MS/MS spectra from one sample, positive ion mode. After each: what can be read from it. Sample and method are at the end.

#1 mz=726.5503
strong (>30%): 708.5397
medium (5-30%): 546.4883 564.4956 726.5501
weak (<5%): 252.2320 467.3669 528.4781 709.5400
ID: Likely the lipid HexCer 35:3;O3 (C41H75NO9, [M+H]+). Estimated probability 0.77. tR 590 s.
Peaks: m/z 528.4781 C35H62NO2+ loss of C6H14O7; m/z 546.4883 C35H64NO3+ loss of C6H12O6; m/z 564.4956 C35H66NO4+ loss of C6H10O5; m/z 708.5397 C41H74NO8+ loss of H2O; m/z 726.5501 precursor

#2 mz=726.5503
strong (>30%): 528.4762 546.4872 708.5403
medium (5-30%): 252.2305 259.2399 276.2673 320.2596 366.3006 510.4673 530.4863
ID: Likely the lipid HexCer 35:3;O3 (C41H75NO9, [M+H]+). Estimated probability 0.86. tR 590 s.
Peaks: m/z 276.2673 C19H34N+; m/z 366.3006 C22H40NO3+; m/z 528.4762 C35H62NO2+ loss of C6H14O7; m/z 546.4872 C35H64NO3+ loss of C6H12O6; m/z 708.5403 C41H74NO8+ loss of H2O

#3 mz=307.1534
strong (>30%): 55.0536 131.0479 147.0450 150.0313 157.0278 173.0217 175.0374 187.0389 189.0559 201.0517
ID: The ion is C17H23O5+. This scan alone may not settle the call. tR 591 s.

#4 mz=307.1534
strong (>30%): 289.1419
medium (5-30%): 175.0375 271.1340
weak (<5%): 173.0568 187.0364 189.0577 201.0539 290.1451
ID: Ion C17H23O5+, likely [M+H]+ of C17H22O5; structure open. This scan alone may not settle the call. Estimated probability 0.82. tR 593 s.
Peaks: m/z 289.1419 C17H21O4+ loss of H2O
Possible structures for C17H22O5 [M+H]+ (probability): 0.22 5-Oxolasiodiplodin, COc1cc(O)cc2c1C(=O)OC(C)CC(=O)CCCCC2; 0.78 none of these

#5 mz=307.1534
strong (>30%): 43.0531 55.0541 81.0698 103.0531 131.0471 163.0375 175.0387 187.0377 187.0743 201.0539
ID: The ion is C17H23O5+. This scan alone may not settle the call. tR 593 s.

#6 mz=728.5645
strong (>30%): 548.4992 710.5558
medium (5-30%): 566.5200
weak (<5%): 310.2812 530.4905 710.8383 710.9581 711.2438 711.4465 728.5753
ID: Likely the lipid HexCer 35:2;O3 (C41H77NO9, [M+H]+). This scan alone may not settle the call. Estimated probability 0.86. tR 594 s.
Peaks: m/z 530.4905 C35H64NO2+ loss of C6H14O7; m/z 710.5558 C41H76NO8+ loss of H2O

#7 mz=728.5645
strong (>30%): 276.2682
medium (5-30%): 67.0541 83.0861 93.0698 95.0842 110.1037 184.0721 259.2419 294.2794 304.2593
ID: Likely the lipid HexCer 35:2;O3 (C41H77NO9, [M+H]+). Estimated probability 0.87. tR 594 s.
Peaks: m/z 67.0541 C5H7+; m/z 83.0861 C6H11+; m/z 93.0698 C7H9+; m/z 259.2419 C19H31+; m/z 276.2682 C19H34N+; m/z 294.2794 C19H36NO+

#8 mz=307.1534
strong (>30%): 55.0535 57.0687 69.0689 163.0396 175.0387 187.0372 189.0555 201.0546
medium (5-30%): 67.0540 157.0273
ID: The ion is C17H23O5+. This scan alone may not settle the call. Estimated probability 0.97. tR 596 s.
Peaks: m/z 55.0535 C4H7+; m/z 67.0540 C5H7+; m/z 69.0689 C5H9+; m/z 163.0396 C9H7O3+ loss of C8H16O2; m/z 175.0387 C10H7O3+ loss of C7H16O2

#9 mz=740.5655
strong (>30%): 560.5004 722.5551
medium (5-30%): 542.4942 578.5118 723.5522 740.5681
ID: Ion C42H78NO9+, likely [M+H]+ of C42H77NO9; structure open. Estimated probability 0.99. tR 596 s.
Peaks: m/z 542.4942 C36H64NO2+ loss of C6H14O7; m/z 578.5118 C36H68NO4+ loss of C6H10O5; m/z 722.5551 C42H76NO8+ loss of H2O; m/z 740.5681 precursor

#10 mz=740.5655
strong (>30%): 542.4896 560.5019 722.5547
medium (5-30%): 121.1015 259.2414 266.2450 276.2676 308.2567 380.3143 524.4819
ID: Likely the lipid HexCer 36:3;O3 (C42H77NO9, [M+H]+). Estimated probability 0.89. tR 596 s.
Peaks: m/z 121.1015 C9H13+; m/z 259.2414 C19H31+; m/z 276.2676 C19H34N+; m/z 308.2567 C19H34NO2+; m/z 380.3143 C23H42NO3+; m/z 560.5019 C36H66NO3+ loss of C6H12O6; m/z 722.5547 C42H76NO8+ loss of H2O

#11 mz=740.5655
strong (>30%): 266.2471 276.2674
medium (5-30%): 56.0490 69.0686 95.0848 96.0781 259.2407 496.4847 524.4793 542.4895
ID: Tentatively the lipid HexCer 36:3;O3 (C42H77NO9, [M+H]+). Estimated probability 0.90. tR 596 s.
Peaks: m/z 56.0490 C3H6N+; m/z 95.0848 C7H11+; m/z 259.2407 C19H31+; m/z 266.2471 C17H32NO+; m/z 276.2674 C19H34N+

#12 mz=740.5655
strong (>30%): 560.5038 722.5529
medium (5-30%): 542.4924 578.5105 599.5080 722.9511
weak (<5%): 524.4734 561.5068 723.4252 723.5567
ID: Ion C42H78NO9+, likely [M+H]+ of C42H77NO9; structure open. Estimated probability 0.97. tR 599 s.
Peaks: m/z 542.4924 C36H64NO2+ loss of C6H14O7; m/z 560.5038 C36H66NO3+ loss of C6H12O6; m/z 722.5529 C42H76NO8+ loss of H2O

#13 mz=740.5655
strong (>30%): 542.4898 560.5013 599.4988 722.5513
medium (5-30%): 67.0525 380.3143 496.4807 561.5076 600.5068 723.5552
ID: The ion is C42H78NO9+. This scan alone may not settle the call. tR 599 s.

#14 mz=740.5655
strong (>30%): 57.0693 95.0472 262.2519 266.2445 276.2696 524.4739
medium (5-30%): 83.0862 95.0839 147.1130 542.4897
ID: Tentative composition C42H78NO9+. tR 599 s.

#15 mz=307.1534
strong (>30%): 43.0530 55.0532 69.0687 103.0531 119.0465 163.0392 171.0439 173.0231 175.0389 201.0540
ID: The ion is C17H23O5+. tR 600 s.

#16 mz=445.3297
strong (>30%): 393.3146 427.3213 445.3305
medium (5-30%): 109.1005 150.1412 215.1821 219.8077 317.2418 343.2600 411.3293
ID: Tentative composition C28H45O4+. tR 601 s.

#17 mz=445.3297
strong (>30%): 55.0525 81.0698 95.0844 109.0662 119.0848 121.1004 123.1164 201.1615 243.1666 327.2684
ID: Tentative composition C28H45O4+. Estimated probability 0.58. tR 601 s.
Peaks: m/z 81.0698 C6H9+; m/z 119.0848 C9H11+; m/z 121.1004 C9H13+; m/z 123.1164 C9H15+; m/z 327.2684 C23H35O+ loss of C5H10O3

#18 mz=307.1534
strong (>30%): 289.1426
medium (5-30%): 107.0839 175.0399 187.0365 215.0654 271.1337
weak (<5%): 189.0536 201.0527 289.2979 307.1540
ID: The ion is C17H23O5+. This scan alone may not settle the call. Estimated probability 0.97. tR 602 s.
Peaks: m/z 189.0536 C11H9O3+ loss of C6H14O2; m/z 271.1337 C17H19O3+ loss of 2 H2O; m/z 289.1426 C17H21O4+ loss of H2O; m/z 307.1540 precursor

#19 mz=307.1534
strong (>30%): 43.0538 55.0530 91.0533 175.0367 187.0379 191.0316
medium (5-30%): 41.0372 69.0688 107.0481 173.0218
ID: The ion is C17H23O5+. This scan alone may not settle the call. tR 602 s.

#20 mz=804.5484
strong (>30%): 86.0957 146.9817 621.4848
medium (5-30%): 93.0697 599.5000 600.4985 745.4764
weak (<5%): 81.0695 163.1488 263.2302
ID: Tentatively the lipid PC 36:4 (C44H80NO8P, [M+Na]+). Estimated probability 0.58. tR 609 s.
Peaks: m/z 81.0695 C6H9+; m/z 86.0957 C5H12N+; m/z 93.0697 C7H9+; m/z 146.9817 C2H5NaO4P+; m/z 163.1488 C12H19+; m/z 600.4985 C38H66NO4+; m/z 745.4764 C41H71NaO8P+ loss of C3H9N

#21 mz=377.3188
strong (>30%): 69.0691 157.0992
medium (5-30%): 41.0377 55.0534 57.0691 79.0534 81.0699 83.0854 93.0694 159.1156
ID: Ion C28H41+, likely [M+H-2H2O]+ of C28H44O2; structure open. Class: Steroids and steroid derivatives. This scan alone may not settle the call. Estimated probability 0.78. tR 609 s.
Peaks: m/z 41.0377 C3H5+; m/z 55.0534 C4H7+; m/z 57.0691 C4H9+; m/z 69.0691 C5H9+; m/z 79.0534 C6H7+; m/z 81.0699 C6H9+; m/z 83.0854 C6H11+; m/z 93.0694 C7H9+
Possible structures for C28H44O2 [M+H-2H2O]+ (probability): 0.19 5,6-Epoxyergosterol, CC(C)C(C)C=CC(C)C1CCC2C3=CC4OC45CC(O)CCC5(C)C3CCC21C; 0.04 CC(C)C(C)C=CC(C)C1CCC2C3=CCC4(O)CC(O)CCC4(C)C3=CCC21C (in silico); 0.04 CC(C)C(C)C=CC(C)C1CCC2C3=CC(O)C4=CC(O)CCC4(C)C3CCC21C (in silico); 0.73 none of these

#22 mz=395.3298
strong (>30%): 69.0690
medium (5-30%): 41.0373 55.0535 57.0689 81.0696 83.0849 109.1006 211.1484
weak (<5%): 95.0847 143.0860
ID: Ion C28H43O+, likely [M+H]+ of C28H42O; structure open. Estimated probability 0.81. tR 611 s.
Peaks: m/z 55.0535 C4H7+; m/z 57.0689 C4H9+; m/z 69.0690 C5H9+; m/z 81.0696 C6H9+; m/z 83.0849 C6H11+; m/z 95.0847 C7H11+; m/z 109.1006 C8H13+; m/z 143.0860 C11H11+; m/z 211.1484 C16H19+ loss of C12H24O
Possible structures (probability): 0.30 CC(C)C(C)C=CC(C)C1CC=C2C3=C(CCC21C)C1(C)CCC(O)CC1=CC3 as [M+H]+; 0.08 Cc1c2c(cc3c1CCC1(C)C3CCC1C(C)C=CC(C)C(C)C)CC(O)CC2 as [M+H]+; 0.05 Cerevisterol, CC(C)C(C)C=CC(C)C1CCC2C3=CC(O)C4(O)CC(O)CCC4(C)C3CCC21C as [M+H-2H2O]+; 0.57 none of these

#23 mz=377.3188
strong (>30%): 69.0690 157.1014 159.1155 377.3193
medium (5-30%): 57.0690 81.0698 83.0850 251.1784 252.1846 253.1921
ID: Ion C28H41+, likely [M+H-2H2O]+ of C28H44O2; structure open. Class: Steroids and steroid derivatives. This scan alone may not settle the call. Estimated probability 0.77. tR 612 s.
Peaks: m/z 57.0690 C4H9+; m/z 69.0690 C5H9+; m/z 81.0698 C6H9+; m/z 83.0850 C6H11+; m/z 157.1014 C12H13+; m/z 251.1784 C19H23+ loss of C9H18; m/z 377.3193 precursor
Possible structures for C28H44O2 [M+H-2H2O]+ (probability): 0.19 5,6-Epoxyergosterol, CC(C)C(C)C=CC(C)C1CCC2C3=CC4OC45CC(O)CCC5(C)C3CCC21C; 0.04 CC(C)C(C)C=CC(C)C1CCC2C3=CCC4(O)CC(O)CCC4(C)C3=CCC21C (in silico); 0.04 CC(C)C(C)C=CC(C)C1CCC2C3=CC(O)C4=CC(O)CCC4(C)C3CCC21C (in silico); 0.73 none of these

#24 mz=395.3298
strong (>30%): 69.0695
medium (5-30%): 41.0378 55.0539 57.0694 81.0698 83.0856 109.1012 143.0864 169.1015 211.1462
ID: Ion C28H43O+, likely [M+H]+ of C28H42O; structure open. Estimated probability 0.80. tR 614 s.
Peaks: m/z 41.0378 C3H5+; m/z 55.0539 C4H7+; m/z 57.0694 C4H9+; m/z 69.0695 C5H9+; m/z 81.0698 C6H9+; m/z 83.0856 C6H11+; m/z 109.1012 C8H13+; m/z 169.1015 C13H13+
Possible structures (probability): 0.30 CC(C)C(C)C=CC(C)C1CC=C2C3=C(CCC21C)C1(C)CCC(O)CC1=CC3 as [M+H]+; 0.08 Cc1c2c(cc3c1CCC1(C)C3CCC1C(C)C=CC(C)C(C)C)CC(O)CC2 as [M+H]+; 0.05 Cerevisterol, CC(C)C(C)C=CC(C)C1CCC2C3=CC(O)C4(O)CC(O)CCC4(C)C3CCC21C as [M+H-2H2O]+; 0.57 none of these

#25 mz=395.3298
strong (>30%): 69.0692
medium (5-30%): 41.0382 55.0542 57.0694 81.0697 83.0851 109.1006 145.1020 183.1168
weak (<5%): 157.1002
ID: Ion C28H43O+, likely [M+H]+ of C28H42O; structure open. Estimated probability 0.81. tR 615 s.
Peaks: m/z 41.0382 C3H5+; m/z 55.0542 C4H7+; m/z 57.0694 C4H9+; m/z 69.0692 C5H9+; m/z 81.0697 C6H9+; m/z 83.0851 C6H11+; m/z 109.1006 C8H13+; m/z 157.1002 C12H13+; m/z 183.1168 C14H15+
Possible structures (probability): 0.30 CC(C)C(C)C=CC(C)C1CC=C2C3=C(CCC21C)C1(C)CCC(O)CC1=CC3 as [M+H]+; 0.08 Cc1c2c(cc3c1CCC1(C)C3CCC1C(C)C=CC(C)C(C)C)CC(O)CC2 as [M+H]+; 0.05 Cerevisterol, CC(C)C(C)C=CC(C)C1CCC2C3=CC(O)C4(O)CC(O)CCC4(C)C3CCC21C as [M+H-2H2O]+; 0.57 none of these

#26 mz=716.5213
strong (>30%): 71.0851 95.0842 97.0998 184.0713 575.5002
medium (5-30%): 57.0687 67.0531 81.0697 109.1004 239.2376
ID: The ion is C39H75NO8P+. tR 627 s.

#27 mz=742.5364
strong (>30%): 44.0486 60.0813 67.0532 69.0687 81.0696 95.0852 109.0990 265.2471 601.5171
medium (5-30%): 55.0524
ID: The ion is C41H77NO8P+. Class: Glycerophospholipids. This scan alone may not settle the call. Estimated probability 0.97. tR 628 s.
Peaks: m/z 44.0486 C2H6N+; m/z 60.0813 C3H10N+; m/z 67.0532 C5H7+; m/z 81.0696 C6H9+; m/z 95.0852 C7H11+; m/z 601.5171 C39H69O4+ loss of C2H8NO4P

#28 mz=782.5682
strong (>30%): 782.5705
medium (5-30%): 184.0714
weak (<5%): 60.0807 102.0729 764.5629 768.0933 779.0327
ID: Tentative composition C44H81NO8P+. tR 629 s.

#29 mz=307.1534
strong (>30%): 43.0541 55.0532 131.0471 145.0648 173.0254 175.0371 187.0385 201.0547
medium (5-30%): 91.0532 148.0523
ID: The ion is C17H23O5+. This scan alone may not settle the call. Estimated probability 0.95. tR 632 s.
Peaks: m/z 43.0541 C3H7+; m/z 55.0532 C4H7+; m/z 91.0532 C7H7+; m/z 145.0648 C10H9O+ loss of C7H14O4; m/z 148.0523 C9H8O2+•

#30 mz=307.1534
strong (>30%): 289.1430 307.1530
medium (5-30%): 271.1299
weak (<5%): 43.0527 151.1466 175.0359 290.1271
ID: The ion is C17H23O5+. This scan alone may not settle the call. Estimated probability 0.96. tR 634 s.
Peaks: m/z 289.1430 C17H21O4+ loss of H2O; m/z 307.1530 precursor

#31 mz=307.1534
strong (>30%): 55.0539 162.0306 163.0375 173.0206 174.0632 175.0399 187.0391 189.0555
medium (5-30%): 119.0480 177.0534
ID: The ion is C17H23O5+. This scan alone may not settle the call. tR 634 s.

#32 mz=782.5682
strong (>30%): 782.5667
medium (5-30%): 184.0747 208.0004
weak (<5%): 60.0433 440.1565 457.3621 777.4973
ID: Ion C44H81NO8P+, likely [M+H]+ of C44H80NO8P; structure open. Class: Glycerophospholipids. Estimated probability 0.88. tR 635 s.
Peaks: m/z 184.0747 C12H10NO+; m/z 208.0004 C5H7NO6P+; m/z 782.5667 precursor

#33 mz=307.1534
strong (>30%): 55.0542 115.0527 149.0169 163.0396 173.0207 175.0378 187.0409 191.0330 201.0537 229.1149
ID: Ion C17H23O5+, likely [M+H]+ of C17H22O5; structure open. tR 638 s.

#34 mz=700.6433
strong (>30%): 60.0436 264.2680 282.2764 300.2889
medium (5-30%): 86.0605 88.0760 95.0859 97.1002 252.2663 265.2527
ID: Tentatively the lipid Cer 42:0;O5 (C42H85NO6, [M+H]+). Estimated probability 0.77. tR 657 s.
Peaks: m/z 60.0436 C2H6NO+; m/z 86.0605 C4H8NO+; m/z 88.0760 C4H10NO+; m/z 95.0859 C7H11+; m/z 97.1002 C7H13+; m/z 264.2680 C18H34N+; m/z 265.2527 C18H33O+; m/z 300.2889 C18H38NO2+

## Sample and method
Species: Penicillium atrosanguineum
Acquired on: 6545 Q-TOF LC/MS
Preparation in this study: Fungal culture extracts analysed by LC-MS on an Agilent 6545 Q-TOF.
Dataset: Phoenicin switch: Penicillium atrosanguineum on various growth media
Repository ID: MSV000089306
